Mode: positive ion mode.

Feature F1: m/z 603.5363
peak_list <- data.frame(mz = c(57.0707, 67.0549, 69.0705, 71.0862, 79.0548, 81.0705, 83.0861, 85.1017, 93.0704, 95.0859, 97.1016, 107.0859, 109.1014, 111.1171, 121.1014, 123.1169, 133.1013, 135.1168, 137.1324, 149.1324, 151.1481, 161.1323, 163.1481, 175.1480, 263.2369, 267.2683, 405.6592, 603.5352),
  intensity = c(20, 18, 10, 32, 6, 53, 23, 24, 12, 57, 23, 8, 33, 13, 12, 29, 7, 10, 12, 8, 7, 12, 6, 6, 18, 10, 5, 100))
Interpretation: Likely formula C39H72O5 ([M+H-H2O]+, ion C39H71O4+). (p = 0.86). tR 27.2 min.
Assigned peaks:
- 57.0707: C4H9+
- 67.0549: C5H7+
- 69.0705: C5H9+
- 71.0862: C5H11+
- 79.0548: C6H7+
- 81.0705: C6H9+
- 83.0861: C6H11+
- 85.1017: C6H13+
- 93.0704: C7H9+
- 95.0859: C7H11+
- 97.1016: C7H13+
- 107.0859: C8H11+
- 109.1014: C8H13+
- 111.1171: C8H15+
- 121.1014: C9H13+
- 123.1169: C9H15+
- 133.1013: C10H13+
- 135.1168: C10H15+
- 137.1324: C10H17+
- 149.1324: C11H17+
- 151.1481: C11H19+
- 161.1323: C12H17+
- 163.1481: C12H19+
- 175.1480: C13H19+
- 263.2369: C18H31O+
- 267.2683: C18H35O+
- 603.5352: C39H71O4+ precursor

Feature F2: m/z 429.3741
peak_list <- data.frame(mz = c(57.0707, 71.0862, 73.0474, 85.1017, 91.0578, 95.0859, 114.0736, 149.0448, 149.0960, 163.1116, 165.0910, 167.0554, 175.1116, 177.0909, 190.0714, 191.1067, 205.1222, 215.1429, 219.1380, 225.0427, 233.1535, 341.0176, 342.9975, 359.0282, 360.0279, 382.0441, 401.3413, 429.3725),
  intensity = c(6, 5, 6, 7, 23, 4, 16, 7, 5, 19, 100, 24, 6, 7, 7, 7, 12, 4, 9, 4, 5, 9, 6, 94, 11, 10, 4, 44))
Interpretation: Small ions: 85.1017 C6H13+, 71.0862 C5H11+, 57.0707 C4H9+. tR 27.3 min.

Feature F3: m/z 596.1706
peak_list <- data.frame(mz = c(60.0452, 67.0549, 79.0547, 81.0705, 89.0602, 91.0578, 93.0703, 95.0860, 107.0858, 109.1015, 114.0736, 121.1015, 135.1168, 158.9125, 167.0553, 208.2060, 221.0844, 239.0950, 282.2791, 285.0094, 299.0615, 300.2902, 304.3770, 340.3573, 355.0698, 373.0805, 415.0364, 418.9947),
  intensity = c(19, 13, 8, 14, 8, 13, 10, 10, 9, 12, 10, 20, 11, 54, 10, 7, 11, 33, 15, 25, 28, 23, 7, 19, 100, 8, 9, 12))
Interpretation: Small ions: 135.1168 C10H15+, 121.1015 C9H13+, 109.1015 C8H13+, 107.0858 C8H11+, 95.0860 C7H11+, 93.0703 C7H9+, 89.0602 C4H9O2+, 81.0705 C6H9+, 79.0547 C6H7+, 67.0549 C5H7+, 60.0452 C2H6NO+. tR 27.3 min.

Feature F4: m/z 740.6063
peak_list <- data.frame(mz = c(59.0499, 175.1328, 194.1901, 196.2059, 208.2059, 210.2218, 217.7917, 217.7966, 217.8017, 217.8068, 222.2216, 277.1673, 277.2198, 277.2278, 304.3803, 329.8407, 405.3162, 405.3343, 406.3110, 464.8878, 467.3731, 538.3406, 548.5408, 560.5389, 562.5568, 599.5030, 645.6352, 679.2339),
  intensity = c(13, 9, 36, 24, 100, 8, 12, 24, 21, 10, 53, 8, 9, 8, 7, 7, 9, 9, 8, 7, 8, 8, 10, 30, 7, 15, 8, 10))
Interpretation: Likely formula C43H81NO8 ([M+H]+, ion C43H82NO8+). Likely class: Sphingolipids. (p = 0.78). tR 27.3 min.
Assigned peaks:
- 59.0499: C3H7O+
- 175.1328: C9H19O3+
- 194.1901: C13H24N+
- 196.2059: C13H26N+
- 208.2059: C14H26N+
- 210.2218: C14H28N+
- 222.2216: C15H28N+
- 405.3162: C29H41O+
- 406.3110: C28H40NO+
- 467.3731: C28H51O5+
- 548.5408: C36H70NO2+
- 560.5389: C37H70NO2+
- 562.5568: C37H72NO2+

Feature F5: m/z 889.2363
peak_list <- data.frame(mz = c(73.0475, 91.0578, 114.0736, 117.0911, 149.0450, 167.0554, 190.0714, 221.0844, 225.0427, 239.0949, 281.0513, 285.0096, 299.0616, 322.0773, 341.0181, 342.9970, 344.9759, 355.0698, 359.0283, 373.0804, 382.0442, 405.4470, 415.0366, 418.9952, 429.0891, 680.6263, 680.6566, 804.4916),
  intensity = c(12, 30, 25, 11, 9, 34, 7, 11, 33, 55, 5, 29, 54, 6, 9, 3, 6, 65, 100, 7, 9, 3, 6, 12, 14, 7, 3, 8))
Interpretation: Likely siloxane background ion. (p = 0.95). tR 27.3 min.

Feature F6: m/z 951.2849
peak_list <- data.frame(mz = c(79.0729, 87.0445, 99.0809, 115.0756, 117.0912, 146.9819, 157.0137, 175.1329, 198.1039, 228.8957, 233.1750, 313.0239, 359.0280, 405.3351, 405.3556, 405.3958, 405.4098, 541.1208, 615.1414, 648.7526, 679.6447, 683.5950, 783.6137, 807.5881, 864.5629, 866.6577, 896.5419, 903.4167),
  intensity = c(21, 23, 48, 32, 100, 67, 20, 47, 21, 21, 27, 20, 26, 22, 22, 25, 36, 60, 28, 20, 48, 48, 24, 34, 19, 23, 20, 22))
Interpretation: Small ions: 157.0137 C6H5O5+, 117.0912 C6H13O2+, 115.0756 C6H11O2+, 99.0809 C6H11O+, 87.0445 C4H7O2+. tR 27.4 min.

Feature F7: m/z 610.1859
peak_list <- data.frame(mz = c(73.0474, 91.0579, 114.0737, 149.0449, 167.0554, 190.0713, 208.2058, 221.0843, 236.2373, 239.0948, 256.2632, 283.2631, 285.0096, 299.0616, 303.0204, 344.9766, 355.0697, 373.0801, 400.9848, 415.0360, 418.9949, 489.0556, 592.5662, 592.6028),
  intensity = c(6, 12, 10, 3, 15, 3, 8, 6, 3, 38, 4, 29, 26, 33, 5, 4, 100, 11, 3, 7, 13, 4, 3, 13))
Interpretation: Likely siloxane background ion. A better scan would help confirm this. (p = 0.93). tR 27.4 min.

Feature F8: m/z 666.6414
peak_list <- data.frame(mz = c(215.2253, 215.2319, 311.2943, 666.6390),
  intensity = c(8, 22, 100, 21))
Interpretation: Ion formula probably C42H84NO4+. (p = 0.69). tR 27.4 min.
Possible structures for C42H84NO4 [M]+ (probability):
- dimethylbis[2-(octadecanoyloxy)ethyl]azanium, CCCCCCCCCCCCCCCCCC(=O)OCC[N+](C)(C)CCOC(=O)CCCCCCCCCCCCCCCCC, p=16%
- something else, p=84%
Assigned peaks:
- 311.2943: C20H39O2+
- 666.6390: C42H84NO4+ precursor

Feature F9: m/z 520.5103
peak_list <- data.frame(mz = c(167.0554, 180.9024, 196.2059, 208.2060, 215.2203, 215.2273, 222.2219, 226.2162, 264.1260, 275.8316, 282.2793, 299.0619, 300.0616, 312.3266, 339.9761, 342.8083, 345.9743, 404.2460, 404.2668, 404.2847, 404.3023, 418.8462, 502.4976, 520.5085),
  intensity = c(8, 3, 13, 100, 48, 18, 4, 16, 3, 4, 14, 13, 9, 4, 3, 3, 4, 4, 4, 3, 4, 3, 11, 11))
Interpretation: Ion formula probably C34H66NO2+. (p = 0.80). tR 27.4 min.
Assigned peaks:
- 196.2059: C13H26N+
- 208.2060: C14H26N+
- 222.2219: C15H28N+
- 226.2162: C14H28NO+
- 282.2793: C18H36NO+
- 502.4976: C34H64NO+
- 520.5085: C34H66NO2+ precursor

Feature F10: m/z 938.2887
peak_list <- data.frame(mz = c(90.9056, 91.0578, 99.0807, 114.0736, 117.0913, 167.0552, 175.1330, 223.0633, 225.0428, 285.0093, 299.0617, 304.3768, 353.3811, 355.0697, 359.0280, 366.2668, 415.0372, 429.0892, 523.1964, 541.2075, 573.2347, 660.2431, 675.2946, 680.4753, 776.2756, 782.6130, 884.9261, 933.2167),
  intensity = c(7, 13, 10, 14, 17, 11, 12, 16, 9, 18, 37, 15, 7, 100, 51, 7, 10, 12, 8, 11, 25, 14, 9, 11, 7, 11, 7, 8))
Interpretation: Likely siloxane background ion. A better scan would help confirm this. (p = 0.93). tR 27.4 min.

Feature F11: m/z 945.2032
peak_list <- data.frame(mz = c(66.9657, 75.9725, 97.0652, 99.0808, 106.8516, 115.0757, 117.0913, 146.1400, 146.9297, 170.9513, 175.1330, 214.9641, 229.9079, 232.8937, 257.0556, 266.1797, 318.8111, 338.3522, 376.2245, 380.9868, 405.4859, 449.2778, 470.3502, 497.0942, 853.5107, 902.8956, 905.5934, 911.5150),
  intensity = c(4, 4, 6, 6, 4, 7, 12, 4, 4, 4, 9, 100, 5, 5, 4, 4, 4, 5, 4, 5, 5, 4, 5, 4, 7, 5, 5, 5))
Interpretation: Small ions: 117.0913 C6H13O2+, 115.0757 C6H11O2+, 99.0808 C6H11O+, 97.0652 C6H9O+. tR 27.5 min.

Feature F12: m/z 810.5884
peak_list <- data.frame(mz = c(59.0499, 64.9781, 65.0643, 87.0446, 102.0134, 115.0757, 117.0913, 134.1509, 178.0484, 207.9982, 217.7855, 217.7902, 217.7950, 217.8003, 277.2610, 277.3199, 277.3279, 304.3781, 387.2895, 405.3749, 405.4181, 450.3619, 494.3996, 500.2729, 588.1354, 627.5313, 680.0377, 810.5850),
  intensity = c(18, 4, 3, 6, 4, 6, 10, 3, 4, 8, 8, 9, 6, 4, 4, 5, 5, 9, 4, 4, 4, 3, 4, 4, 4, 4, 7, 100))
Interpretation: Small ions: 117.0913 C6H13O2+, 115.0757 C6H11O2+, 87.0446 C4H7O2+, 59.0499 C3H7O+. tR 27.5 min.

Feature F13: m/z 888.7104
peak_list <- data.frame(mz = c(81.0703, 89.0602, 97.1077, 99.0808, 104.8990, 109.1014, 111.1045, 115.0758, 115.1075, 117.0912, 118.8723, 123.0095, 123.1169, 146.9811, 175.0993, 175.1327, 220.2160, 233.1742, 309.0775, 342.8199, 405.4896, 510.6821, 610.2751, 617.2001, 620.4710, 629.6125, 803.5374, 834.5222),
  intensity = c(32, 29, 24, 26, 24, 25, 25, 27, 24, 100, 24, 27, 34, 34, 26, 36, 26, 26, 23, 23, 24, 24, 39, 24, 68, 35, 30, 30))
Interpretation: Ion formula probably C57H94NO6+. (p = 0.62). tR 27.6 min.
Assigned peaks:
- 81.0703: C6H9+
- 99.0808: C6H11O+
- 109.1014: C8H13+
- 115.0758: C6H11O2+
- 117.0912: C6H13O2+
- 123.1169: C9H15+
- 175.0993: C11H13NO+•
- 175.1327: C9H19O3+
- 233.1742: C12H25O4+
- 309.0775: C18H13O5+
- 620.4710: C40H62NO4+
- 629.6125: C42H79NO2+•

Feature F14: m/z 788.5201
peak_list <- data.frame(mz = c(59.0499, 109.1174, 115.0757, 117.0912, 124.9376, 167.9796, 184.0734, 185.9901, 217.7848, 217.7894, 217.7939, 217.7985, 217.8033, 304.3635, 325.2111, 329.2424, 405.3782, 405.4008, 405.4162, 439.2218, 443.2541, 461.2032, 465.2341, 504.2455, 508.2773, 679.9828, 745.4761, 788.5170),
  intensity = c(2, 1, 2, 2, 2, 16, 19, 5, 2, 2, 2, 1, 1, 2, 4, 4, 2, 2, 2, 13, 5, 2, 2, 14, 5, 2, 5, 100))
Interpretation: Ion formula probably C43H76NNaO8P+. (p = 0.56). tR 27.6 min.
Assigned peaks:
- 59.0499: C3H7O+
- 115.0757: C6H11O2+
- 117.0912: C6H13O2+
- 439.2218: C21H37NaO6P+
- 745.4761: C41H71NaO8P+
- 788.5170: C43H76NNaO8P+ precursor

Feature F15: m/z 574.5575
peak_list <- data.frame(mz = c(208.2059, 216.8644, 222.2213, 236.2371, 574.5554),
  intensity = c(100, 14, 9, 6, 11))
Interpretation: Ion formula probably C38H72NO2+. Likely class: Sphingolipids. (p = 0.79). tR 27.6 min.
Assigned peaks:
- 208.2059: C14H26N+
- 222.2213: C15H28N+
- 236.2371: C16H30N+
- 574.5554: C38H72NO2+ precursor

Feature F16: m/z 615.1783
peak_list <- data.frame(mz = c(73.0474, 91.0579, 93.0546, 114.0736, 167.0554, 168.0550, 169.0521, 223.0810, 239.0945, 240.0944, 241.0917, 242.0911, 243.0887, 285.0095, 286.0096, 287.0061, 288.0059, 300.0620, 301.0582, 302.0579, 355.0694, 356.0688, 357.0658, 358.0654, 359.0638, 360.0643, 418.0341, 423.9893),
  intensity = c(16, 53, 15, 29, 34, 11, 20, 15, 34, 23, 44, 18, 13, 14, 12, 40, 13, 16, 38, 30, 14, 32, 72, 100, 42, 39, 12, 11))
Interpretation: Small ions: 168.0550 C10H6N3+, 93.0546 C3H9O3+. tR 27.7 min.

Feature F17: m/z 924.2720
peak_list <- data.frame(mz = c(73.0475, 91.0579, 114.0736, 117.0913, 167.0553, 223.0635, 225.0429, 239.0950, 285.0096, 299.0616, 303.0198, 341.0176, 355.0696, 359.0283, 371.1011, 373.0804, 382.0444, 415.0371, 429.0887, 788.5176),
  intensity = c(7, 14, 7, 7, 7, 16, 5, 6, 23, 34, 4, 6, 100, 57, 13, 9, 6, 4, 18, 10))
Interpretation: Likely siloxane background ion. (p = 0.95). tR 27.7 min.

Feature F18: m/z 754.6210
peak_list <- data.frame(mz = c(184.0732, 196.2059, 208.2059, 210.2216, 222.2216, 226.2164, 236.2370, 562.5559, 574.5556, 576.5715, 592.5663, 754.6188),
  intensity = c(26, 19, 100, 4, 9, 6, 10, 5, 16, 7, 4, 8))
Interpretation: A weak lead: HexCer 38:2;O2, C44H83NO8, [M+H]+. (p = 0.54). tR 27.7 min.
Assigned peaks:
- 184.0732: C9H12O4+•
- 196.2059: C13H26N+
- 208.2059: C14H26N+
- 222.2216: C15H28N+
- 226.2164: C14H28NO+
- 236.2370: C16H30N+
- 562.5559: C37H72NO2+
- 574.5556: C38H72NO2+
- 576.5715: C38H74NO2+
- 592.5663: C38H74NO3+
- 754.6188: C44H84NO8+ precursor

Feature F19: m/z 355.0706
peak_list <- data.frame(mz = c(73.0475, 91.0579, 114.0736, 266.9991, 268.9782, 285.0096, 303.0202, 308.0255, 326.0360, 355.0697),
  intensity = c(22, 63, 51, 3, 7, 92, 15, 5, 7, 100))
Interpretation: Likely siloxane background ion. (p = 0.95). tR 27.7 min.

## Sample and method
Sample origin: Euploea core
Mass spectrometer: Q Exactive
Study design: Untargeted metabolomics of a gut segment (midgut, MG1) from the butterfly Euploea core.
Data set: Euploeacore ECMG1gutsegment untargeted mzxml
